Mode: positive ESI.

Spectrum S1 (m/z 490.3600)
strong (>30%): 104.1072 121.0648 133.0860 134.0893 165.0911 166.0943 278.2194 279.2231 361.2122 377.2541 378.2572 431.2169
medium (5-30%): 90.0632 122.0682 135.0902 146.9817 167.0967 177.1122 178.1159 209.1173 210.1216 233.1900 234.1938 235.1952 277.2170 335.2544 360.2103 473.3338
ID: Losses from the precursor: NH3 to 473.3338. Fragments with one fitting formula: 104.1072 C5H14NO+. Elutes at 855 s.

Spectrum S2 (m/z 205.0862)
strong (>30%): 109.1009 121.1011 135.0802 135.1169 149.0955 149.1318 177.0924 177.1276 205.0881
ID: Best ion formula, uncertain: C12H13O3+. This scan alone may not settle the call. Elutes at 859 s.
Peaks: 121.1011 C9H13+ loss of C3O3; 135.0802 C9H11O+ loss of C3H2O2; 149.0955 C10H13O+ loss of C2O2; 177.0924 C11H13O2+ loss of CO; 205.0881 C12H13O3+ precursor

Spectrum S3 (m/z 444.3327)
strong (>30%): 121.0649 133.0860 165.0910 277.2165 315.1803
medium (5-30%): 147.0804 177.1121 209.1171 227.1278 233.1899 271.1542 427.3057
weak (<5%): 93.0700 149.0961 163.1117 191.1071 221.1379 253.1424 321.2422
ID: Tentatively CC(C)(C)CC(C)(C)c1ccc(OCCOCCOCCOCCOCCO)cc1 (C24H42O6, [M+NH4]+). Likely class: Benzene and substituted derivatives. Elutes at 860 s.
Structure candidates for C24H42O6 [M+NH4]+, most likely first: CC(C)(C)CC(C)(C)c1ccc(OCCOCCOCCOCCOCCO)cc1, p=0.58; CCCCCC(C)(C)c1ccc(OCCOCCOCCOCCOCCO)cc1, p=0.04; none of these, p=0.38
Peaks: 121.0649 C8H9O+; 147.0804 C10H11O+; 165.0910 C10H13O2+; 209.1171 C12H17O3+; 227.1278 C12H19O4+; 233.1899 C16H25O+; 271.1542 C14H23O5+; 315.1803 C16H27O6+; 427.3057 C24H43O6+ loss of NH3

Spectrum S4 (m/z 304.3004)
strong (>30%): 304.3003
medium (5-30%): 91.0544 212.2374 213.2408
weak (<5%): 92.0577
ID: [M]+ of C21H38N; a weak lead is Benzododecinium, CCCCCCCCCCCC[N+](C)(C)Cc1ccccc1 or something close to it. Likely class: Benzene and substituted derivatives. Elutes at 862 s.
Structure candidates for C21H38N [M]+, most likely first: Benzododecinium, CCCCCCCCCCCC[N+](C)(C)Cc1ccccc1, p=0.62; none of these, p=0.38
Peaks: 91.0544 C7H7+; 212.2374 C14H30N+ loss of C7H8; 304.3003 C21H38N+ precursor

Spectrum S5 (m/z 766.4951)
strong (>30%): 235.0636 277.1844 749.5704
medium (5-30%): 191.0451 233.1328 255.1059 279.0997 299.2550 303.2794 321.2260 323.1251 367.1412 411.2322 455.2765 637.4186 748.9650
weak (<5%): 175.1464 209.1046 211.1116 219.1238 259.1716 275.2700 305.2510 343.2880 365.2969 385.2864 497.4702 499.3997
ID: Ion formula C38H72NO14+; adduct and structure open. This scan alone may not settle the call. Elutes at 868 s.
Peaks: 219.1238 C10H19O5+; 233.1328 C18H17+; 235.0636 C15H9NO2+•; 255.1059 C9H19O8+; 259.1716 C17H23O2+; 277.1844 C20H23N+•; 321.2260 C16H33O6+; 367.1412 C18H23O8+; 411.2322 C29H31O2+; 637.4186 C32H61O12+

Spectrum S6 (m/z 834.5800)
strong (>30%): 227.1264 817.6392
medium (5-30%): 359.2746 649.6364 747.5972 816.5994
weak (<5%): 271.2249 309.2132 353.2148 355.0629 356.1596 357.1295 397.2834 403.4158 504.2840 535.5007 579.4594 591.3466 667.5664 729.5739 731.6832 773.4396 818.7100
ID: Best ion formula, uncertain: C40H84NO16+. This scan alone may not settle the call. Much of the strong signal is not assigned to this ion. Elutes at 869 s.

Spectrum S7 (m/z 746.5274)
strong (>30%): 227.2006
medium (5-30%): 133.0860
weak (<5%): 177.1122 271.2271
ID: [M+NH4]+ of C36H72O14; a weak lead is CCCCCCCCCCCC(=O)OCCOCCOCCOCCOCCOCCOCCOCCOCCOCCOCCOCCO or something close to it. Likely class: Fatty Acyls. Elutes at 872 s.
Structure candidates for C36H72O14 [M+NH4]+, most likely first: CCCCCCCCCCCC(=O)OCCOCCOCCOCCOCCOCCOCCOCCOCCOCCOCCOCCO, p=0.40; none of these, p=0.60
Peaks: 133.0860 C6H13O3+; 227.2006 C14H27O2+

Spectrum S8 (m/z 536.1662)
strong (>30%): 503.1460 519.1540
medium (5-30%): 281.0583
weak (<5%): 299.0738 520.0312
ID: Reads as siloxane background ion. This scan alone may not settle the call. Elutes at 874 s.

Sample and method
Organism: Homo sapiens
Acquired on: LTQ Orbitrap Velos
Treatment: icMERS-CoV infection
Material: primary lung fibroblasts
Time: 24 h
Method: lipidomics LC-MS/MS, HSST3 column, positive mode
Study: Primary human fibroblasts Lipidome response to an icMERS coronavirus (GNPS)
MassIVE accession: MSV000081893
